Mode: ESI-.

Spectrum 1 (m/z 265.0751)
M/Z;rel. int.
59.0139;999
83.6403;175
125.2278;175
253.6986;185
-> Likely formula C10H18O6S ([M-H]-, ion C10H17O6S-). A better scan would help confirm this. Estimated probability 0.71. RT = 428 s Energy setting: 77.
Annotated peaks: 59.0139 C2H3O2-

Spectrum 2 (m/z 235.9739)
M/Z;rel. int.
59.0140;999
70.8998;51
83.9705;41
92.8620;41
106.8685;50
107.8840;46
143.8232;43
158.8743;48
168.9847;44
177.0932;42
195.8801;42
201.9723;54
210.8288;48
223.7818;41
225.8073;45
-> Likely inorganic or metal-containing ion. Estimated probability 0.65. RT = 428 s Energy setting: 77.

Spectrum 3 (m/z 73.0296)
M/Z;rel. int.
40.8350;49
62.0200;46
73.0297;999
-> The ion is C3H5O2-. A better scan would help confirm this. RT = 429 s Energy setting: 77.

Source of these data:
Sample origin: Escherichia coli
MS platform: Thermo Orbitrap Exploris 240
Strain: clinical isolate
Material: bacterial cell pellet
Time: 2 h
Treatment: untreated growth control
Data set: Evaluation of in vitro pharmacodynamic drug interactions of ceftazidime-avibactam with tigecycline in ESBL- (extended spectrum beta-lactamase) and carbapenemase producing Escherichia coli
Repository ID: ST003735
